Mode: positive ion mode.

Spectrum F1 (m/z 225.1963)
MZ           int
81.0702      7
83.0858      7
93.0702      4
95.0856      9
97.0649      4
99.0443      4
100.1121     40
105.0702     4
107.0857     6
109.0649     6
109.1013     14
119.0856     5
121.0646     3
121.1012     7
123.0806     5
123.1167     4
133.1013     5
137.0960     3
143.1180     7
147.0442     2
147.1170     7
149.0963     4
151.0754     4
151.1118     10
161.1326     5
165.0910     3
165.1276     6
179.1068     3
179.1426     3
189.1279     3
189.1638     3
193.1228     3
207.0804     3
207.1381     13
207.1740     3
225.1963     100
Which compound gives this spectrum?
Tentatively Dicyclohexylurea, O=C(NC1CCCCC1)NC1CCCCC1 (C13H24N2O, [M+H]+). tR 8.6 min.
Assigned peaks: 225.1963 C13H25N2O+ precursor; 179.1426 C12H19O+ loss of CH6N2; 165.1276 C11H17O+ loss of C2H8N2; 161.1326 C12H17+ loss of CH8N2O; 151.1118 C10H15O+ loss of C3H10N2; 147.1170 C11H15+ loss of C2H10N2O; 143.1180 C7H15N2O+ loss of C6H10; 137.0960 C9H13O+ loss of C4H12N2; 133.1013 C10H13+ loss of C3H12N2O; 123.1167 C9H15+; 123.0806 C8H11O+; 121.0646 C8H9O+; 119.0856 C9H11+; 109.1013 C8H13+; 109.0649 C7H9O+; 107.0857 C8H11+; 105.0702 C8H9+; 100.1121 C6H14N+; 97.0649 C6H9O+; 95.0856 C7H11+; 93.0702 C7H9+; 83.0858 C6H11+; 81.0702 C6H9+
Possible structures for C13H24N2O [M+H]+ (probability): Dicyclohexylurea, O=C(NC1CCCCC1)NC1CCCCC1: 0.69; none of these: 0.31

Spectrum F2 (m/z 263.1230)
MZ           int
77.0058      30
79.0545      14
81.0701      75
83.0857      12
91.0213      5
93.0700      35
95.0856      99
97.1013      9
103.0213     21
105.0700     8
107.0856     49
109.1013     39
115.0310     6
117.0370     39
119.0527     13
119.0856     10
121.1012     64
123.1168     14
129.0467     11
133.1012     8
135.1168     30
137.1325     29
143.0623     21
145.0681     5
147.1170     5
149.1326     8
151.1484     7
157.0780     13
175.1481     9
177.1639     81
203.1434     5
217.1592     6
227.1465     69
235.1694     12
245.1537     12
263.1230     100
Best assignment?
Tentative composition C13H24ClOS+. tR 8.9 min.
Assigned peaks: 263.1230 C13H24ClOS+ precursor; 227.1465 C13H23OS+ loss of HCl; 177.1639 C13H21+ loss of H3ClOS; 175.1481 C13H19+ loss of H5ClOS; 157.0780 C9H14Cl+; 151.1484 C11H19+; 149.1326 C11H17+; 147.1170 C11H15+; 143.0623 C8H12Cl+; 137.1325 C10H17+; 135.1168 C10H15+; 133.1012 C10H13+; 129.0467 C7H10Cl+; 123.1168 C9H15+; 119.0856 C9H11+; 119.0527 C5H11OS+; 117.0370 C5H9OS+; 115.0310 C6H8Cl+; 109.1013 C8H13+; 107.0856 C8H11+; 105.0700 C8H9+; 103.0213 C4H7OS+; 97.1013 C7H13+; 95.0856 C7H11+; 93.0700 C7H9+; 91.0213 C3H7OS+; 83.0857 C6H11+; 81.0701 C6H9+; 79.0545 C6H7+; 77.0058 C2H5OS+

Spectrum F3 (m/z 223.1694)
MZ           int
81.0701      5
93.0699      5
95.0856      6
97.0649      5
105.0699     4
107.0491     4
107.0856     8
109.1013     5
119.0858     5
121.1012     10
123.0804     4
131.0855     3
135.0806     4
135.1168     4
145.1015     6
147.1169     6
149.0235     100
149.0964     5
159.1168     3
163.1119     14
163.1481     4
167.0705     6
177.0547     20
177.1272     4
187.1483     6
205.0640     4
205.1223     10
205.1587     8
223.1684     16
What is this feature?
The ion is C14H23O2+. Some main peaks are unassigned, so the spectrum may be mixed. tR 9.2 min.

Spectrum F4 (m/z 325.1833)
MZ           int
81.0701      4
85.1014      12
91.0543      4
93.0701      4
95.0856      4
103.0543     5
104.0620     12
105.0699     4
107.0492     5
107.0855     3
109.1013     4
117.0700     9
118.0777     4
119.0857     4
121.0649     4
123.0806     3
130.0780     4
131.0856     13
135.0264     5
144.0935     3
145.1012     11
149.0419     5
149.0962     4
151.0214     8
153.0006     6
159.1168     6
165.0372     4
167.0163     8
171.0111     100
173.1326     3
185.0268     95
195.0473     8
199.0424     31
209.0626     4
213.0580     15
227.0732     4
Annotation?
Tentative composition C18H29O3S+. tR 8.9 min.
Assigned peaks: 213.0580 C10H13O3S+; 209.0626 C11H13O2S+; 199.0424 C9H11O3S+; 195.0473 C10H11O2S+; 185.0268 C8H9O3S+; 171.0111 C7H7O3S+; 167.0163 C8H7O2S+; 165.0372 C9H9OS+; 159.1168 C12H15+; 153.0006 C7H5O2S+; 151.0214 C8H7OS+; 149.0962 C10H13O+; 149.0419 C9H9S+; 145.1012 C11H13+; 135.0264 C8H7S+; 131.0856 C10H11+; 117.0700 C9H9+; 109.1013 C8H13+; 107.0492 C7H7O+; 105.0699 C8H9+; 104.0620 C8H8+•; 103.0543 C8H7+; 95.0856 C7H11+; 93.0701 C7H9+; 85.1014 C6H13+

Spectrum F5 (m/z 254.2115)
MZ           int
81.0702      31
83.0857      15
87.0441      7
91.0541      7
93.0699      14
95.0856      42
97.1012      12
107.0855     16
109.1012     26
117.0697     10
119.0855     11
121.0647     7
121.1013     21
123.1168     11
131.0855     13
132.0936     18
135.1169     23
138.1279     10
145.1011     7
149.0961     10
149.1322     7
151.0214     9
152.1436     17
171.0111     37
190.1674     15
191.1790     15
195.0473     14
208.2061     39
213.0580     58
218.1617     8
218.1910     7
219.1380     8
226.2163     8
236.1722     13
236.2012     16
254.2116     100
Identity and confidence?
The ion is C15H28NO2+. tR 8.9 min.
Assigned peaks: 254.2116 C15H28NO2+ precursor; 236.2012 C15H26NO+ loss of H2O; 226.2163 C14H28NO+ loss of CO; 218.1910 C15H24N+ loss of 2 H2O; 208.2061 C14H26N+ loss of CH2O2; 191.1790 C14H23+ loss of CH5NO2; 152.1436 C10H18N+; 149.1322 C11H17+; 138.1279 C9H16N+; 135.1169 C10H15+; 132.0936 C10H12+•; 131.0855 C10H11+; 123.1168 C9H15+; 121.0647 C8H9O+; 119.0855 C9H11+; 117.0697 C9H9+; 109.1012 C8H13+; 107.0855 C8H11+; 97.1012 C7H13+; 95.0856 C7H11+; 93.0699 C7H9+; 91.0541 C7H7+; 87.0441 C4H7O2+; 83.0857 C6H11+; 81.0702 C6H9+

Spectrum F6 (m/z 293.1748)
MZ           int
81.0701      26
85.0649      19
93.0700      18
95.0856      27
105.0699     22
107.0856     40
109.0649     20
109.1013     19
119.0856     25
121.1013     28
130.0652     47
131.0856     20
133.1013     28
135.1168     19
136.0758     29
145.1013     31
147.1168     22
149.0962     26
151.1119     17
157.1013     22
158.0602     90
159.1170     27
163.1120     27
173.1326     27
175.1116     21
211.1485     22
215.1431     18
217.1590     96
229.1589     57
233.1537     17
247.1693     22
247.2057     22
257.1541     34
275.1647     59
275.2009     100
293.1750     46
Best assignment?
The ion is C17H25O4+. tR 8.6 min.
Assigned peaks: 293.1750 C17H25O4+ precursor; 275.1647 C17H23O3+ loss of H2O; 257.1541 C17H21O2+ loss of 2 H2O; 247.1693 C16H23O2+ loss of CH2O2; 233.1537 C15H21O2+ loss of C2H4O2; 229.1589 C16H21O+ loss of CH2O2 + H2O; 217.1590 C15H21O+ loss of C2H4O3; 215.1431 C15H19O+ loss of C2H6O3; 211.1485 C16H19+ loss of CH6O4; 175.1116 C12H15O+; 173.1326 C13H17+; 163.1120 C11H15O+; 159.1170 C12H15+; 157.1013 C12H13+; 151.1119 C10H15O+; 149.0962 C10H13O+; 147.1168 C11H15+; 145.1013 C11H13+; 135.1168 C10H15+; 133.1013 C10H13+; 131.0856 C10H11+; 119.0856 C9H11+; 109.1013 C8H13+; 109.0649 C7H9O+; 107.0856 C8H11+; 105.0699 C8H9+; 95.0856 C7H11+; 93.0700 C7H9+; 85.0649 C5H9O+; 81.0701 C6H9+

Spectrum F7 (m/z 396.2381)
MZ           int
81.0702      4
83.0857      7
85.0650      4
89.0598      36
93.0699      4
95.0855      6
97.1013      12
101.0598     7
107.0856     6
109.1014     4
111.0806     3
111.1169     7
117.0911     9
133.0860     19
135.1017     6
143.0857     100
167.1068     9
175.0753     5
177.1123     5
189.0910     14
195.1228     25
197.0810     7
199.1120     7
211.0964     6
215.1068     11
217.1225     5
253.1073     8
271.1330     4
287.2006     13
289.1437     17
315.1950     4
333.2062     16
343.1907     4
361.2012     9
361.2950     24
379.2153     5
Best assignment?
C21H34NO6+; most likely C21H30O6 as [M+NH4]+. No structure assigned. This scan alone may not settle the call. tR 8.9 min.
Assigned peaks: 361.2012 C21H29O5+ loss of H2O + NH3; 333.2062 C20H29O4+ loss of CH5NO2; 287.2006 C19H27O2+; 253.1073 C13H17O5+; 217.1225 C14H17O2+; 215.1068 C14H15O2+; 211.0964 C11H15O4+; 199.1120 C14H15O+; 197.0810 C10H13O4+; 195.1228 C8H19O5+; 189.0910 C12H13O2+; 175.0753 C11H11O2+; 167.1068 C10H15O2+; 143.0857 C11H11+; 135.1017 C6H15O3+; 117.0911 C6H13O2+; 111.1169 C8H15+; 109.1014 C8H13+; 107.0856 C8H11+; 101.0598 C5H9O2+; 97.1013 C7H13+; 95.0855 C7H11+; 83.0857 C6H11+

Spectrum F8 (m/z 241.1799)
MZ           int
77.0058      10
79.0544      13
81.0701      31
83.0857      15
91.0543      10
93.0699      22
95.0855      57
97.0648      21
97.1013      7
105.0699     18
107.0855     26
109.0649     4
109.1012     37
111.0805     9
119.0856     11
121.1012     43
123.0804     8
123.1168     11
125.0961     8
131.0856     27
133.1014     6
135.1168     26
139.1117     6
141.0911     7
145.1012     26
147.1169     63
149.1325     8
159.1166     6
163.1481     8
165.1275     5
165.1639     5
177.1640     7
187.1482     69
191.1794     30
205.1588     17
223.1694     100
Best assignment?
A weak lead: FA 14:2;O, C14H24O3, [M+H]+. tR 9.2 min.
Assigned peaks: 223.1694 C14H23O2+ loss of H2O; 205.1588 C14H21O+ loss of 2 H2O; 187.1482 C14H19+ loss of 3 H2O; 177.1640 C13H21+ loss of CH2O2 + H2O; 165.1639 C12H21+ loss of C2H4O3; 165.1275 C11H17O+ loss of C3H8O2; 163.1481 C12H19+ loss of C2H6O3; 159.1166 C12H15+ loss of C2H10O3; 149.1325 C11H17+ loss of C3H8O3; 147.1169 C11H15+ loss of C3H10O3; 145.1012 C11H13+ loss of C3H12O3; 141.0911 C8H13O2+; 139.1117 C9H15O+; 135.1168 C10H15+; 131.0856 C10H11+; 125.0961 C8H13O+; 123.1168 C9H15+; 123.0804 C8H11O+; 119.0856 C9H11+; 111.0805 C7H11O+; 109.1012 C8H13+; 109.0649 C7H9O+; 107.0855 C8H11+; 105.0699 C8H9+; 97.1013 C7H13+; 97.0648 C6H9O+; 95.0855 C7H11+; 93.0699 C7H9+; 91.0543 C7H7+; 83.0857 C6H11+; 81.0701 C6H9+; 79.0544 C6H7+

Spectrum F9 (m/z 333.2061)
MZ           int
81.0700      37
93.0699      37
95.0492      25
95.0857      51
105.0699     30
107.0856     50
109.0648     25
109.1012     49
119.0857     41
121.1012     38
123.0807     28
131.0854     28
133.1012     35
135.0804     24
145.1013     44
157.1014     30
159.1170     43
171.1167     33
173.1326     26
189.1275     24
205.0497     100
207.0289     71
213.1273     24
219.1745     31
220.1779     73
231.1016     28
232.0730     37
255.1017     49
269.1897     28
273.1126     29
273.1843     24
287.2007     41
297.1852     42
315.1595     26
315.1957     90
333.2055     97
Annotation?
C20H29O4+; most likely C20H28O4 as [M+H]+. No structure assigned. tR 9.0 min.
Assigned peaks: 333.2055 C20H29O4+ precursor; 315.1957 C20H27O3+ loss of H2O; 297.1852 C20H25O2+ loss of 2 H2O; 287.2007 C19H27O2+ loss of CH2O2; 273.1843 C18H25O2+ loss of C2H4O2; 269.1897 C19H25O+ loss of CH2O2 + H2O; 231.1016 C14H15O3+; 219.1745 C15H23O+; 213.1273 C15H17O+; 205.0497 C11H9O4+; 189.1275 C13H17O+; 173.1326 C13H17+; 171.1167 C13H15+; 159.1170 C12H15+; 157.1014 C12H13+; 145.1013 C11H13+; 135.0804 C9H11O+; 133.1012 C10H13+; 131.0854 C10H11+; 123.0807 C8H11O+; 119.0857 C9H11+; 109.1012 C8H13+; 109.0648 C7H9O+; 107.0856 C8H11+; 105.0699 C8H9+; 95.0857 C7H11+; 95.0492 C6H7O+; 93.0699 C7H9+; 81.0700 C6H9+

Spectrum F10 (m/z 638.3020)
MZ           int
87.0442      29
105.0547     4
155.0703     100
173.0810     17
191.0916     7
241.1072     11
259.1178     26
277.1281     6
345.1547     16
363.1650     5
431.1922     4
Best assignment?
Likely CC(O)CC(=O)OC(C)CC(=O)OC(C)CC(=O)OC(C)CC(=O)OC(C)CC(=O)OC(C)CC(=O)OC(C)CC(=O)O (C28H44O15, [M+NH4]+). tR 8.9 min.
Assigned peaks: 363.1650 C16H27O9+; 345.1547 C16H25O8+; 277.1281 C12H21O7+; 259.1178 C12H19O6+; 241.1072 C12H17O5+; 191.0916 C8H15O5+; 173.0810 C8H13O4+; 155.0703 C8H11O3+; 105.0547 C4H9O3+; 87.0442 C4H7O2+
Possible structures for C28H44O15 [M+NH4]+ (probability): CC(O)CC(=O)OC(C)CC(=O)OC(C)CC(=O)OC(C)CC(=O)OC(C)CC(=O)OC(C)CC(=O)OC(C)CC(=O)O: 0.75; none of these: 0.25

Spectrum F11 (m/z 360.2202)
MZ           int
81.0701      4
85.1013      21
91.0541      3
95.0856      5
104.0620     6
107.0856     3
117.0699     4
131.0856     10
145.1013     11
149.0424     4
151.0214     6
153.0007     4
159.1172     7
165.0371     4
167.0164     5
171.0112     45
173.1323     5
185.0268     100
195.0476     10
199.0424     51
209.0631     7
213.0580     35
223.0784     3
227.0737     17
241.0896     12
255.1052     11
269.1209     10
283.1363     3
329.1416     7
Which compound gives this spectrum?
C18H34NO4S+; most likely C18H30O4S as [M+NH4]+. No structure assigned. tR 8.8 min.
Assigned peaks: 195.0476 C10H11O2S+; 185.0268 C8H9O3S+; 173.1323 C13H17+; 171.0112 C7H7O3S+; 167.0164 C8H7O2S+; 159.1172 C12H15+; 153.0007 C7H5O2S+; 151.0214 C8H7OS+; 145.1013 C11H13+; 131.0856 C10H11+; 117.0699 C9H9+; 95.0856 C7H11+; 85.1013 C6H13+; 81.0701 C6H9+

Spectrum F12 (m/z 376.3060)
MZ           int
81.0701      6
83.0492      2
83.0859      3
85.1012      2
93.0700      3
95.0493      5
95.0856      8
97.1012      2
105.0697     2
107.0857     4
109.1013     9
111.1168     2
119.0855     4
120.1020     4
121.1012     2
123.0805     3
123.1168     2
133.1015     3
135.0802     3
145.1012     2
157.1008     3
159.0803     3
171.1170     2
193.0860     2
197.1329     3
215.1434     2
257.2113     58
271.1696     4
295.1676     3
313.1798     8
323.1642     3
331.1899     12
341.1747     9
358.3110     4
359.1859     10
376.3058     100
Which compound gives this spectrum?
C20H42NO5+; most likely C20H38O5 as [M+NH4]+. No structure assigned. This scan alone may not settle the call. tR 9.1 min.
Assigned peaks: 376.3058 C20H42NO5+ precursor; 257.2113 C15H29O3+; 197.1329 C15H17+; 159.0803 C11H11O+; 157.1008 C12H13+; 145.1012 C11H13+; 135.0802 C9H11O+; 133.1015 C10H13+; 123.0805 C8H11O+; 119.0855 C9H11+; 109.1013 C8H13+; 107.0857 C8H11+; 105.0697 C8H9+; 95.0856 C7H11+; 95.0493 C6H7O+; 93.0700 C7H9+; 83.0859 C6H11+; 81.0701 C6H9+

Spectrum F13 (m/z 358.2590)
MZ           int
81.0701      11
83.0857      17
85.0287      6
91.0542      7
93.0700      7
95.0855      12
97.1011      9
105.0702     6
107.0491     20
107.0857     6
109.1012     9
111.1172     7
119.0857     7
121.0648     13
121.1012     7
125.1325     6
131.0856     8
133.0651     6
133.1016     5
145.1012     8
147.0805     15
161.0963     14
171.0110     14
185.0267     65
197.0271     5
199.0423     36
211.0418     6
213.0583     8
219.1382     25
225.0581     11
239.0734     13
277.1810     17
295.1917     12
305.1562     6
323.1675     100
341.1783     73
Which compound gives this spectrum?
The ion is C19H36NO5+. This scan alone may not settle the call. Some main peaks are unassigned, so the spectrum may be mixed. tR 9.0 min.

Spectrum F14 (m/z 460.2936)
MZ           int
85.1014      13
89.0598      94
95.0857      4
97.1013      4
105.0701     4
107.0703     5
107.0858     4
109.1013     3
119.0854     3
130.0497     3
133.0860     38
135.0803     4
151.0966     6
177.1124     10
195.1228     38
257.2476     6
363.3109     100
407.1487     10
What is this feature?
[M+NH4]+ of C20H42O8S; probably CCCCCCCCCCCCOCCOCCOCCOCCOS(=O)(=O)O or a near isomer. tR 9.2 min.
Assigned peaks: 363.3109 C20H43O5+ loss of H3NO3S; 257.2476 C16H33O2+; 195.1228 C8H19O5+; 177.1124 C8H17O4+; 151.0966 C6H15O4+; 133.0860 C6H13O3+; 107.0703 C4H11O3+; 97.1013 C7H13+; 95.0857 C7H11+; 89.0598 C4H9O2+; 85.1014 C6H13+
Possible structures for C20H42O8S [M+NH4]+ (probability): CCCCCCCCCCCCOCCOCCOCCOCCOS(=O)(=O)O: 0.74; none of these: 0.26

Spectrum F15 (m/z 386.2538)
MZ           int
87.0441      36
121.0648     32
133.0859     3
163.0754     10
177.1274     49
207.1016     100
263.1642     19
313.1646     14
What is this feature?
Likely Cc1cc(CCC(=O)OCCOCCOCCO)cc(C(C)(C)C)c1O (C20H32O6, [M+NH4]+). tR 8.9 min.
Assigned peaks: 313.1646 C16H25O6+ (piece *c1cc(CCC(=O)OCCOCCOCCO)cc(C)c1O); 207.1016 C12H15O3+; 177.1274 C12H17O+ (piece *Cc1cc(C)c(O)c(C(C)(C)C)c1); 163.0754 C10H11O2+; 121.0648 C8H9O+; 87.0441 C4H7O2+
Possible structures for C20H32O6 [M+NH4]+ (probability): Cc1cc(CCC(=O)OCCOCCOCCO)cc(C(C)(C)C)c1O: 0.80; none of these: 0.20

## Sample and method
Source given for the study: environmental samples
Acquired on: Q Exactive
Study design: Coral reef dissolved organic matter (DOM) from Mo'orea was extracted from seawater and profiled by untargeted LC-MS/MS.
Material: seawater DOM (PPL extract)
Setting: coral reef, Mo'orea
Method: Q Exactive LC-MS/MS, PPL extract
Project: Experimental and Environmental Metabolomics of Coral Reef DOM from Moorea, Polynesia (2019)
